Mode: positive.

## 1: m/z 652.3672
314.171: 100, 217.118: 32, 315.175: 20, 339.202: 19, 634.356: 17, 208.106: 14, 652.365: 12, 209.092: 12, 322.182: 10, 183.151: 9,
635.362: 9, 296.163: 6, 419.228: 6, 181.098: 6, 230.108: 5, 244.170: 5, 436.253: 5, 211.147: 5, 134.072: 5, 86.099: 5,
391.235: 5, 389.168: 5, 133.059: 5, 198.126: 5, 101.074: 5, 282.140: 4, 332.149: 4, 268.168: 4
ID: C30H50N7O9+; most likely C30H49N7O9 as [M+H]+. No structure assigned. Confidence 0.87. tR 2.6 min.
Fragment ions: m/z 134.072 C7H8N3+; m/z 181.098 C9H13N2O2+; m/z 209.092 C10H13N2O3+; m/z 211.147 C16H19+; m/z 244.170 C16H22NO+; m/z 282.140 C8H20N5O6+; m/z 634.356 C30H48N7O8+ (loss of H2O); m/z 652.365 C30H50N7O9+ precursor
Possible structures for C30H49N7O9 [M+H]+ (probability): CC(C)CC(NC(=O)C1CCCN1C(=O)C(N)CCC(N)=O)C(=O)N1CCCC1C(=O)N1CCCC1C(=O)NC(C(=O)O)C(C)O (in silico) 0.13; other 0.87

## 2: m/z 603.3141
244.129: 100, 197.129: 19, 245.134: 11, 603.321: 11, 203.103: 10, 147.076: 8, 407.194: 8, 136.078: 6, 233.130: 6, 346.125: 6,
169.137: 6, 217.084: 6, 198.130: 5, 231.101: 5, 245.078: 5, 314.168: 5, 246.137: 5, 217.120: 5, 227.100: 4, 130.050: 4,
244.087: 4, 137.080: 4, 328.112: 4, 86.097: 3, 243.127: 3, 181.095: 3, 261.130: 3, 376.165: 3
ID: Likely CC(C)C(N)C(=O)N1CCCC1C(=O)NC(Cc1ccc(O)cc1)C(=O)N1CCCC1C(=O)NC(CCC(N)=O)C(=O)O or a close isomer (C29H42N6O8, [M+H]+). Confidence 0.73. tR 2.5 min.
Fragment ions: m/z 147.076 C5H11N2O3+; m/z 197.129 C10H17N2O2+; m/z 244.129 C10H18N3O4+; m/z 603.321 C29H43N6O8+ precursor
Possible structures for C29H42N6O8 [M+H]+ (probability): CC(C)C(N)C(=O)N1CCCC1C(=O)NC(Cc1ccc(O)cc1)C(=O)N1CCCC1C(=O)NC(CCC(N)=O)C(=O)O 0.73; other 0.27

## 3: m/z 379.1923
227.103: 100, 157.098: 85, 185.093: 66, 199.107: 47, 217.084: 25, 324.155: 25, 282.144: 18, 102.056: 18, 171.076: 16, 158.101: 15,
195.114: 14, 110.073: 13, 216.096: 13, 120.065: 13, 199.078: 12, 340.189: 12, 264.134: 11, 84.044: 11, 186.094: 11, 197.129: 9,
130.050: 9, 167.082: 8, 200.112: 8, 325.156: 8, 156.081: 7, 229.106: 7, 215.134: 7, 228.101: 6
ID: C16H28N4NaO5+; most likely C16H28N4O5 as [M+Na]+. No structure assigned. Another ion of the same compound would help confirm this. Confidence 0.83. tR 2.7 min.
Fragment ions: m/z 84.044 C4H6NO+; m/z 102.056 C4H8NO2+; m/z 120.065 C4H10NO3+; m/z 130.050 C5H8NO3+; m/z 156.081 C11H10N+; m/z 199.078 C5H12N4NaO3+; m/z 340.189 C16H26N3O5+ (loss of H2NNa)

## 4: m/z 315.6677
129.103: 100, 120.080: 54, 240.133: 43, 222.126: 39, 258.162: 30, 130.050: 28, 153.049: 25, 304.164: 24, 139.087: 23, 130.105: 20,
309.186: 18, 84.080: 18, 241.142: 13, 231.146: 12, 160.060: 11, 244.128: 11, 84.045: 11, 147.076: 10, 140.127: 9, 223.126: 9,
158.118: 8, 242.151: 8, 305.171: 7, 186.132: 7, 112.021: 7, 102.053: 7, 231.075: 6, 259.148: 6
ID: Low-mass fragments fit 102.053 C4H8NO2+, 84.080 C5H10N+, 84.045 C4H6NO+. tR 2.8 min.

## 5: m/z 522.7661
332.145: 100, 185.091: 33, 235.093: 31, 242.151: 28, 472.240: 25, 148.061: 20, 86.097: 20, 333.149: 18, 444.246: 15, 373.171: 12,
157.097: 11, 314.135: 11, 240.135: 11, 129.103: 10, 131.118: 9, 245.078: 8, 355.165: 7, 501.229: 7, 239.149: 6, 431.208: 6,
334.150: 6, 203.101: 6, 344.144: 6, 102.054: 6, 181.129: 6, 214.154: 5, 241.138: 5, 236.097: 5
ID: Low-mass fragments fit 102.054 C4H8NO2+, 86.097 C5H12N+. tR 2.4 min.

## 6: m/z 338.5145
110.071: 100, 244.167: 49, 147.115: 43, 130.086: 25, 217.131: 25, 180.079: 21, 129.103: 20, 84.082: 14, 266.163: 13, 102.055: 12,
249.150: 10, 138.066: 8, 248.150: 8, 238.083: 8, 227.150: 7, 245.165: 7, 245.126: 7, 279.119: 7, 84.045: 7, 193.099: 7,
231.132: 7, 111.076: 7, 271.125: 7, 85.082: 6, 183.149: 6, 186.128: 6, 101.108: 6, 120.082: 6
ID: Low-mass fragments fit 102.055 C4H8NO2+, 101.108 C5H13N2+, 84.082 C5H10N+, 84.045 C4H6NO+. tR 2.5 min.

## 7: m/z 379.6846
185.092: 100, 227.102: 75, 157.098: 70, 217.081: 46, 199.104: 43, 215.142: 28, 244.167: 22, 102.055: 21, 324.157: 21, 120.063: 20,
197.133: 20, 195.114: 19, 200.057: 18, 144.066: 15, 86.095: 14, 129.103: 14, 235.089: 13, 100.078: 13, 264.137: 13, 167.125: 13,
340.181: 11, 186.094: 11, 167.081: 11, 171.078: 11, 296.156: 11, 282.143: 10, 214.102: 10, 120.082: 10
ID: Low-mass fragments fit 102.055 C4H8NO2+, 86.095 C5H12N+. tR 2.6 min.

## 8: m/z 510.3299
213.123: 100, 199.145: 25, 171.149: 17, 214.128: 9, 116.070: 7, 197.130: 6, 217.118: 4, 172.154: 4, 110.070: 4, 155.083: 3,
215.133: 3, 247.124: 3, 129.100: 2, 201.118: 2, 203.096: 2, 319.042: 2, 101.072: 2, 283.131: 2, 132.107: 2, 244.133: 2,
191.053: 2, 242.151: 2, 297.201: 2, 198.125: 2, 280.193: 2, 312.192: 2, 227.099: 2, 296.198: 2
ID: Likely CC(C)C(N)C(=O)NC(C(=O)NC(C(=O)N1CCCC1C(=O)N1CCCC1C(=O)O)C(C)C)C(C)C or a close isomer (C25H43N5O6, [M+H]+). Likely class: Polypeptides. Confidence 0.75. tR 2.8 min.
Fragment ions: m/z 116.070 C5H10NO2+; m/z 171.149 C9H19N2O+; m/z 199.145 C10H19N2O2+; m/z 213.123 C10H17N2O3+
Possible structures for C25H43N5O6 [M+H]+ (probability): CC(C)C(N)C(=O)NC(C(=O)NC(C(=O)N1CCCC1C(=O)N1CCCC1C(=O)O)C(C)C)C(C)C 0.75; other 0.25

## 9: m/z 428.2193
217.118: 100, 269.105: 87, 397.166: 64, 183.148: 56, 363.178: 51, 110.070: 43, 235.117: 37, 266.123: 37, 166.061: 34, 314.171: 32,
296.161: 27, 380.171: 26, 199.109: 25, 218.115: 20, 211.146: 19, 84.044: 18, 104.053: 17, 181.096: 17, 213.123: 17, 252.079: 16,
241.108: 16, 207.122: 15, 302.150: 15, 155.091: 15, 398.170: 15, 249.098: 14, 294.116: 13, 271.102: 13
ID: Ranked ion formulas (unconfirmed): C23H30N3O5+ (score 0.20, explains 96%). tR 2.6 min.

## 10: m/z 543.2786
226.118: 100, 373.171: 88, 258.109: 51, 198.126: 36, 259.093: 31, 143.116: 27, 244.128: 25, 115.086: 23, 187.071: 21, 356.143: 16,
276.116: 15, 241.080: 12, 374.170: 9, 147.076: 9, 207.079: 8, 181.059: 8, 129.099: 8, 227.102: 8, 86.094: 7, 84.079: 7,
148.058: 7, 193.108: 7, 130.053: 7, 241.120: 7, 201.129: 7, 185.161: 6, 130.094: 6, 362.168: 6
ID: C23H39N6O9+; most likely C23H38N6O9 as [M+H]+. No structure assigned. Confidence 0.88. tR 2.4 min.
Fragment ions: m/z 84.079 C5H10N+; m/z 115.086 C5H11N2O+; m/z 147.076 C5H11N2O3+; m/z 201.129 C14H17O+; m/z 226.118 C10H16N3O3+; m/z 258.109 C10H16N3O5+; m/z 374.170 C14H24N5O7+

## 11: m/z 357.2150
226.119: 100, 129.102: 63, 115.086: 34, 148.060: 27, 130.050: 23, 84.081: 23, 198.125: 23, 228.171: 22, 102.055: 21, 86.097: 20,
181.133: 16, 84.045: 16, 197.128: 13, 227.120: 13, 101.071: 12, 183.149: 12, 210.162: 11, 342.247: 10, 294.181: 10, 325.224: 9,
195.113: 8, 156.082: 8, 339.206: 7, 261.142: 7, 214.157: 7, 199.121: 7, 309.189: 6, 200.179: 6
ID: C16H29N4O5+; most likely C16H28N4O5 as [M+H]+. No structure assigned. Confidence 0.90. tR 2.7 min.
Fragment ions: m/z 84.045 C4H6NO+; m/z 84.081 C5H10N+; m/z 86.097 C5H12N+; m/z 101.071 C4H9N2O+; m/z 102.055 C4H8NO2+; m/z 115.086 C5H11N2O+; m/z 129.102 C6H13N2O+; m/z 130.050 C5H8NO3+; m/z 148.060 C5H10NO4+; m/z 156.082 C11H10N+; m/z 181.133 C10H17N2O+; m/z 183.149 C10H19N2O+; m/z 195.113 C10H15N2O2+; m/z 197.128 C10H17N2O2+; m/z 198.125 C9H16N3O2+; m/z 226.119 C10H16N3O3+; m/z 228.171 C11H22N3O2+; m/z 261.142 C11H21N2O5+ (loss of C5H8N2); m/z 294.181 C15H24N3O3+ (loss of CH5NO2); m/z 309.189 C15H25N4O3+ (loss of CH4O2); m/z 339.206 C16H27N4O4+ (loss of H2O)
Possible structures for C16H28N4O5 [M+H]+ (probability): Pro-Gln-Ile, CCC(C)C(NC(=O)C(CCC(N)=O)NC(=O)C1CCCN1)C(=O)O 0.16; other 0.84

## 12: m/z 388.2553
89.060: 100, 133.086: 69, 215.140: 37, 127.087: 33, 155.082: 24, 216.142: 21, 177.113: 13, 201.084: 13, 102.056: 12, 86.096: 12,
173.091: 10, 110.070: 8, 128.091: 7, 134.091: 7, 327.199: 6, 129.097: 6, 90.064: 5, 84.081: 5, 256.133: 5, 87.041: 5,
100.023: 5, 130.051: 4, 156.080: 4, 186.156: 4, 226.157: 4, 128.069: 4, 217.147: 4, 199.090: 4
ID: Low-mass fragments fit 102.056 C4H8NO2+, 89.060 C4H9O2+, 86.096 C5H12N+, 84.081 C5H10N+. tR 2.8 min.

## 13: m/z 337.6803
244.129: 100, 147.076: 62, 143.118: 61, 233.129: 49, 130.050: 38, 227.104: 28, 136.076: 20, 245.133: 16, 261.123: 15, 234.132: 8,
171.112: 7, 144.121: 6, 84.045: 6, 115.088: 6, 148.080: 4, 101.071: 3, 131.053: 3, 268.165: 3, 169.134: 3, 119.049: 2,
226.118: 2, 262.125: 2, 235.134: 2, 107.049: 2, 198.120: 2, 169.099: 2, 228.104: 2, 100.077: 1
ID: Low-mass fragments fit 115.088 C5H11N2O+, 84.045 C4H6NO+. tR 2.8 min.

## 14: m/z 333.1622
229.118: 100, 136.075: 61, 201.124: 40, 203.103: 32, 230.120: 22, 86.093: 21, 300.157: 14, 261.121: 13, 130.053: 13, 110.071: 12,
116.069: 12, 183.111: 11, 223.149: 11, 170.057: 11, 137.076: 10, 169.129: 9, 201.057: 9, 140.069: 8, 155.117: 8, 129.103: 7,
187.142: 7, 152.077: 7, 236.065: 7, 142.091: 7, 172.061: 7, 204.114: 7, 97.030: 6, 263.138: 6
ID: Low-mass fragments fit 116.069 C5H10NO2+, 97.030 C5H5O2+. tR 2.7 min.

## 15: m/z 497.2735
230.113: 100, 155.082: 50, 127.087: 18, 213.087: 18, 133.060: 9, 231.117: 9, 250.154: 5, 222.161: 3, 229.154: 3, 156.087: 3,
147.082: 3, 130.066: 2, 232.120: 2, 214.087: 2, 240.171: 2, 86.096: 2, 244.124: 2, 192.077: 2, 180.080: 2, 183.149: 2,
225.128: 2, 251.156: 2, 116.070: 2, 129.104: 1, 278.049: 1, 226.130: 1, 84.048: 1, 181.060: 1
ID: [M+H]+ of C22H36N6O7; a weak lead is CCC(C)C(NC(=O)C1CCCN1C(=O)CN)C(=O)N1CCCC1C(=O)NC(CC(N)=O)C(=O)O or something close to it. Confidence 0.52. tR 2.4 min.
Fragment ions: m/z 127.087 C6H11N2O+; m/z 133.060 C4H9N2O3+; m/z 155.082 C7H11N2O2+; m/z 230.113 C9H16N3O4+; m/z 250.154 C13H20N3O2+
Possible structures for C22H36N6O7 [M+H]+ (probability): CCC(C)C(NC(=O)C1CCCN1C(=O)CN)C(=O)N1CCCC1C(=O)NC(CC(N)=O)C(=O)O 0.30; CC(C)CC(NC(=O)C1CCCN1C(=O)CN)C(=O)N1CCCC1C(=O)NC(CC(N)=O)C(=O)O (in silico) 0.10; other 0.60

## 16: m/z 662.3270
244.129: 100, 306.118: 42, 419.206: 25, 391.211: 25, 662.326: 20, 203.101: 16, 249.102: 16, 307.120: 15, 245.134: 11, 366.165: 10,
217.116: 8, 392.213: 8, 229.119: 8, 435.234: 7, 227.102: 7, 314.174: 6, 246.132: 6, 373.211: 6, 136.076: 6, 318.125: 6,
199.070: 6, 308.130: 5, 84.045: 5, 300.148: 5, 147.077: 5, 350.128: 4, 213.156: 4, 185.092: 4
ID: C29H44N9O9+; most likely C29H43N9O9 as [M+H]+. No structure assigned. A better scan would help confirm this. Confidence 0.92. tR 2.6 min.
Fragment ions: m/z 84.045 C4H6NO+; m/z 136.076 C8H10NO+; m/z 147.077 C5H11N2O3+; m/z 249.102 C16H13N2O+; m/z 662.326 C29H44N9O9+ precursor
Possible structures for C29H43N9O9 [M+H]+ (probability): CC(C)CC(NC(=O)CNC(=O)C(Cc1cnc[nH]1)NC(=O)C1CCC(=O)N1)C(=O)N1CCCC1C(=O)NC(CCC(N)=O)C(=O)O (in silico) 0.11; CCC(C)C(NC(=O)CNC(=O)C(Cc1cnc[nH]1)NC(=O)C1CCC(=O)N1)C(=O)N1CCCC1C(=O)NC(CCC(N)=O)C(=O)O (in silico) 0.08; other 0.81

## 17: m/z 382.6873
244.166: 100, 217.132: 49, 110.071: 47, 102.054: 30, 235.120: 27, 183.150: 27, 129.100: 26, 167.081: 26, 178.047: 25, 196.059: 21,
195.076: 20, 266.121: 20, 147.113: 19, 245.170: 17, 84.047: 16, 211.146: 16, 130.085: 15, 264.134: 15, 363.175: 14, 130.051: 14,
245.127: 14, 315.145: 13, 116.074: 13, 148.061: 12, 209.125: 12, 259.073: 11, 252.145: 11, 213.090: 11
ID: Low-mass fragments fit 102.054 C4H8NO2+. tR 2.6 min.

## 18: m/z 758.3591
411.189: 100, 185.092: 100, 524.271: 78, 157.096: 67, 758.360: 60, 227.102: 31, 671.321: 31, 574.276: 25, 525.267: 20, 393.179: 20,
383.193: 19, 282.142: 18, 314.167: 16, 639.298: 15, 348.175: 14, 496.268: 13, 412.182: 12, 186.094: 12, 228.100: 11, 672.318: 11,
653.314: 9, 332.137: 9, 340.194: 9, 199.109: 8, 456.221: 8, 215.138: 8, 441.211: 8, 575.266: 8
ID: Best ion formula, uncertain: C32H52N7O14+. Confidence 0.68. tR 2.6 min.
Fragment ions: m/z 157.096 C7H13N2O2+; m/z 185.092 C8H13N2O3+; m/z 199.109 C9H15N2O3+; m/z 215.138 C10H19N2O3+; m/z 639.298 C28H43N6O11+; m/z 653.314 C29H45N6O11+; m/z 672.318 C28H46N7O12+ (loss of C4H6O2); m/z 758.360 C32H52N7O14+ precursor

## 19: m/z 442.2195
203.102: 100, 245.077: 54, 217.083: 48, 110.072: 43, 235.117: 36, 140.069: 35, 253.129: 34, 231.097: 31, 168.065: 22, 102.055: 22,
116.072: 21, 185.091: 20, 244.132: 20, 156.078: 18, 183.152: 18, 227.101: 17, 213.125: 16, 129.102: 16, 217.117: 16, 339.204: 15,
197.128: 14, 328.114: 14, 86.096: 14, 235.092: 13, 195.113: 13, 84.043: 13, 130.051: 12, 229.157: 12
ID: Ranked ion formulas (unconfirmed): C20H32N3O8+ (score 0.09, explains 96%). Low-mass fragments fit 116.072 C5H10NO2+, 102.055 C4H8NO2+, 86.096 C5H12N+. tR 2.7 min.

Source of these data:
Mass spectrometer: maXis
Treatment: Cholic acid
Time: 24 h
Setting: bioreactor
Study: Bile Acid Bioreactor Samples
Keywords: Bile Acids
